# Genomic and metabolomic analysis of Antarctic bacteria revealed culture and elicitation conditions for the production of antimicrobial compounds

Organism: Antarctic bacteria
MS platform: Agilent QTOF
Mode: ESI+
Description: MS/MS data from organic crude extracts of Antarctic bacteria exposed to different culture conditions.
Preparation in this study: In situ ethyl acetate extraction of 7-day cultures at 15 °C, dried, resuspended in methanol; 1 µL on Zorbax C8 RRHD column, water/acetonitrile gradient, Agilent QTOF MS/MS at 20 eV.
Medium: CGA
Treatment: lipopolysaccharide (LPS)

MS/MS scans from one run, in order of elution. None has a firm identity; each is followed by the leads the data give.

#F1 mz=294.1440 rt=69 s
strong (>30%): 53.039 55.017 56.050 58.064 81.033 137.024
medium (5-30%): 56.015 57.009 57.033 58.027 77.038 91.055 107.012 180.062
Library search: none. Tentative formulas, best first: C14H20N3O4+ 0.49; C12H25NO5P+ 0.18. Low-mass fragments fit 58.064 C3H8N+, 58.027 C2H4NO+, 57.033 C3H5O+, 56.050 C3H6N+, 55.017 C3H3O+, 53.039 C4H5+.

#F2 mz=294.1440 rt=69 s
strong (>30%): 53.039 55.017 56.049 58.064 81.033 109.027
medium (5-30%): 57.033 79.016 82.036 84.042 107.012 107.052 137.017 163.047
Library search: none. Tentative formulas, best first: C14H20N3O4+ 0.34. Low-mass fragments fit 58.064 C3H8N+, 57.033 C3H5O+, 56.049 C3H6N+, 55.017 C3H3O+, 53.039 C4H5+.

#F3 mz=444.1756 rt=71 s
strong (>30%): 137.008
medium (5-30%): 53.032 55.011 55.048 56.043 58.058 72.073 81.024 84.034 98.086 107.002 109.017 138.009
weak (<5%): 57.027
Tentative composition C22H26N3O7+. This scan alone may not settle the call. (p = 0.70).
Structure candidates for C22H25N3O7 [M+H]+, most likely first: Photobactin, CC1OC(c2cccc(O)c2O)=NC1C(=O)NCCCCNC(=O)c1cccc(O)c1O: 33% | something else: 67%
Peaks: m/z 137.008 C3H5O6+

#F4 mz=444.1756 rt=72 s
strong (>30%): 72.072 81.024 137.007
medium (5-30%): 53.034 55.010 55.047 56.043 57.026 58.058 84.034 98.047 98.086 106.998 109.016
Tentative composition C22H26N3O7+. This scan alone may not settle the call. Much of the strong signal is not assigned to this ion.

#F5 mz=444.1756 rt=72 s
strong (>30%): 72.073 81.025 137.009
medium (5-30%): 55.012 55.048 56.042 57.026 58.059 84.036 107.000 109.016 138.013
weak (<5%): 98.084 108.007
Tentative composition C22H26N3O7+. This scan alone may not settle the call. (p = 0.70).
Structure candidates for C22H25N3O7 [M+H]+, most likely first: Photobactin, CC1OC(c2cccc(O)c2O)=NC1C(=O)NCCCCNC(=O)c1cccc(O)c1O: 33% | something else: 67%
Peaks: m/z 137.009 C3H5O6+

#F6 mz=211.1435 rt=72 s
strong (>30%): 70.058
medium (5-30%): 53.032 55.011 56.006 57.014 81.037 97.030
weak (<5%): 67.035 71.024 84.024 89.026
Tentative composition C11H19N2O2+. This scan alone may not settle the call. Much of the strong signal is not assigned to this ion.

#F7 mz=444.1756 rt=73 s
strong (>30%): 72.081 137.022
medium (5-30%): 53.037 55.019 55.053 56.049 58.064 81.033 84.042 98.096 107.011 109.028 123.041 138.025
Tentative composition C22H26N3O7+. (p = 0.71).
Structure candidates for C22H25N3O7 [M+H]+, most likely first: Photobactin, CC1OC(c2cccc(O)c2O)=NC1C(=O)NCCCCNC(=O)c1cccc(O)c1O: 32% | something else: 68%
Peaks: m/z 123.041 C2H7N2O4+ | m/z 109.028 C6H5O2+ | m/z 98.096 C6H12N+ | m/z 81.033 C5H5O+ | m/z 72.081 C4H10N+ | m/z 58.064 C3H8N+ | m/z 56.049 C3H6N+ | m/z 55.053 C4H7+ | m/z 55.019 C3H3O+ | m/z 53.037 C4H5+

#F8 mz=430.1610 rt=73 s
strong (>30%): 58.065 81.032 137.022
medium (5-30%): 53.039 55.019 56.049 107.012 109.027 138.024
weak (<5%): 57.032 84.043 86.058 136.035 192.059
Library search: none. No confident formula. Low-mass fragments fit 58.065 C3H8N+, 56.049 C3H6N+, 55.019 C3H3O+, 53.039 C4H5+.

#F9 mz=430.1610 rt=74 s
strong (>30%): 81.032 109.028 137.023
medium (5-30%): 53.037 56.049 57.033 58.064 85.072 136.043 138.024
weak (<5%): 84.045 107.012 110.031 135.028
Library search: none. No confident formula. Low-mass fragments fit 58.064 C3H8N+, 57.033 C3H5O+, 56.049 C3H6N+.

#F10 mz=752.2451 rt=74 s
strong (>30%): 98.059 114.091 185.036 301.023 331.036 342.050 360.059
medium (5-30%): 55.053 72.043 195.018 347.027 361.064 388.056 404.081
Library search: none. No confident formula. Low-mass fragments fit 72.043 C3H6NO+, 55.053 C4H7+.

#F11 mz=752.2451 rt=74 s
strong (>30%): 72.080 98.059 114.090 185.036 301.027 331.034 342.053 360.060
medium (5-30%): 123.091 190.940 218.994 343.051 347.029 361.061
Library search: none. No confident formula. Low-mass fragments fit 72.080 C4H10N+.

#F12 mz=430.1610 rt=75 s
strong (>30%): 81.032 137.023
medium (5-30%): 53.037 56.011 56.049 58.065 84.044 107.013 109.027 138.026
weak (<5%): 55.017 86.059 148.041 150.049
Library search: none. No confident formula. Low-mass fragments fit 84.044 C4H6NO+, 58.065 C3H8N+, 56.049 C3H6N+.

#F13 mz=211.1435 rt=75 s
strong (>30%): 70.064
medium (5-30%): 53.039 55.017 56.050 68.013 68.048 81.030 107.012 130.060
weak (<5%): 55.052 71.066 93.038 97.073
[M+H]+ of C11H18N2O2; a weak lead is Cyclo(proline-leucine), CC(C)CC1NC(=O)C2CCCN2C1=O or something close to it. Class: Carboxylic acids and derivatives. (p = 0.56).
Structure candidates for C11H18N2O2 [M+H]+, most likely first: Cyclo(proline-leucine), CC(C)CC1NC(=O)C2CCCN2C1=O: 56% | something else: 44%
Peaks: m/z 70.064 C4H8N+ | m/z 68.048 C4H6N+ | m/z 68.013 C3H2NO+ | m/z 56.050 C3H6N+ | m/z 55.017 C3H3O+ | m/z 53.039 C4H5+

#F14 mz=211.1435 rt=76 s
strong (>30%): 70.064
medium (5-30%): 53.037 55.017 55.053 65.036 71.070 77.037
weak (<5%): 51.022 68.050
[M+H]+ of C11H18N2O2; a weak lead is Cyclo(proline-leucine), CC(C)CC1NC(=O)C2CCCN2C1=O or something close to it. (p = 0.51).
Structure candidates for C11H18N2O2 [M+H]+, most likely first: Cyclo(proline-leucine), CC(C)CC1NC(=O)C2CCCN2C1=O: 51% | something else: 49%
Peaks: m/z 77.037 C6H5+ | m/z 70.064 C4H8N+ | m/z 55.053 C4H7+ | m/z 55.017 C3H3O+ | m/z 53.037 C4H5+ | m/z 51.022 C4H3+

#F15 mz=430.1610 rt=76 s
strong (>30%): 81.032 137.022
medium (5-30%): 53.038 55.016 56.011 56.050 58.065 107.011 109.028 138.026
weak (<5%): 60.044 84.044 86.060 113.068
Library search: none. No confident formula. Low-mass fragments fit 58.065 C3H8N+, 56.050 C3H6N+, 56.011 C2H2NO+, 55.016 C3H3O+.

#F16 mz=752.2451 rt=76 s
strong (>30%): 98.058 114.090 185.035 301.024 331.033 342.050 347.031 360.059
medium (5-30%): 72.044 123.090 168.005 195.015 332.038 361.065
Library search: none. No confident formula. Low-mass fragments fit 72.044 C3H6NO+.

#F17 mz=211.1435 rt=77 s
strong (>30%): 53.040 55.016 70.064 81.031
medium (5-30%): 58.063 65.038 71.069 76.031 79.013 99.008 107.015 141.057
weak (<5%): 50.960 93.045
Likely formula C11H18N2O2 ([M+H]+, ion C11H19N2O2+). Much of the strong signal is not assigned to this ion.

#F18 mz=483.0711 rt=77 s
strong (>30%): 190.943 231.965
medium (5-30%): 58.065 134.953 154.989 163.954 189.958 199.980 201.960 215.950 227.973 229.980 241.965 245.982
Likely inorganic or metal-containing ion. This scan alone may not settle the call. (p = 0.78)

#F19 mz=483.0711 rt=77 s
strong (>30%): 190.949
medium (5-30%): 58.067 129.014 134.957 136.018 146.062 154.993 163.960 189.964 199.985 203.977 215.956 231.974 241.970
Likely inorganic or metal-containing ion. This scan alone may not settle the call. (p = 0.78)

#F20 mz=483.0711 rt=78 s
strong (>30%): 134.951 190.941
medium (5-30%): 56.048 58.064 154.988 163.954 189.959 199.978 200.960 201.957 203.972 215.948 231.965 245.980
Likely inorganic or metal-containing ion. (p = 0.80)

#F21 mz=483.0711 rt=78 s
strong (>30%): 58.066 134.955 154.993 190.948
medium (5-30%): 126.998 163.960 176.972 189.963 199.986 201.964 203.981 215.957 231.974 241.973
Likely inorganic or metal-containing ion. This scan alone may not settle the call. (p = 0.78)

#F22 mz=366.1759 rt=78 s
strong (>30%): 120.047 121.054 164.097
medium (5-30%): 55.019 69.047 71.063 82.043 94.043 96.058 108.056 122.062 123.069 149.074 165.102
Tentative composition C16H24N5O5+. This scan alone may not settle the call. Much of the strong signal is not assigned to this ion.

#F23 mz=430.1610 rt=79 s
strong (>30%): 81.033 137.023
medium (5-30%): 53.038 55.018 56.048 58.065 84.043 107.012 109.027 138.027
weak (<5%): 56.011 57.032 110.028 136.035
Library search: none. Tentative formulas, best first: C21H24N3O7+ 0.08. Low-mass fragments fit 58.065 C3H8N+, 56.048 C3H6N+, 55.018 C3H3O+.

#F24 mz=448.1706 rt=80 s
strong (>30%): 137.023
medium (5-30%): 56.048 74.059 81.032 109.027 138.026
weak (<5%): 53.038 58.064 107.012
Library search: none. Tentative formulas, best first: C21H26N3O8+ 0.26. Low-mass fragments fit 74.059 C3H8NO+, 56.048 C3H6N+.

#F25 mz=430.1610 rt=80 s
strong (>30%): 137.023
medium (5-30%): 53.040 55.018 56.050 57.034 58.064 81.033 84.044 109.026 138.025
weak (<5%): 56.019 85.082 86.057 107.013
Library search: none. No confident formula. Low-mass fragments fit 58.064 C3H8N+, 57.034 C3H5O+, 56.050 C3H6N+, 55.018 C3H3O+, 53.040 C4H5+.

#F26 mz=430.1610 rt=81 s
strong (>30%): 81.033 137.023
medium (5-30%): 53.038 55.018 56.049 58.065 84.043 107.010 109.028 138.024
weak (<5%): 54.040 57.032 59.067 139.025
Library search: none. No confident formula. Low-mass fragments fit 58.065 C3H8N+, 56.049 C3H6N+, 55.018 C3H3O+.

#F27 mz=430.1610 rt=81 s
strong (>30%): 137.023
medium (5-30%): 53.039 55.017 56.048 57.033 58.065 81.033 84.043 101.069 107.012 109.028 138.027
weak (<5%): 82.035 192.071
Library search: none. No confident formula. Low-mass fragments fit 101.069 C4H9N2O+, 58.065 C3H8N+, 57.033 C3H5O+, 56.048 C3H6N+, 55.017 C3H3O+, 53.039 C4H5+.

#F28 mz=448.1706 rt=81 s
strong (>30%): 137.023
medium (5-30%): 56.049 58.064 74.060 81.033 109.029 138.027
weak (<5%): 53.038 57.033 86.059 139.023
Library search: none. Tentative formulas, best first: C21H26N3O8+ 0.19. Low-mass fragments fit 74.060 C3H8NO+, 58.064 C3H8N+, 56.049 C3H6N+.

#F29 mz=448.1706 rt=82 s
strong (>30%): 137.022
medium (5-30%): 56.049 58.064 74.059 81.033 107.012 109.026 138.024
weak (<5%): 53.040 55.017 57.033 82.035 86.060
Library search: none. No confident formula. Low-mass fragments fit 74.059 C3H8NO+, 58.064 C3H8N+, 56.049 C3H6N+.
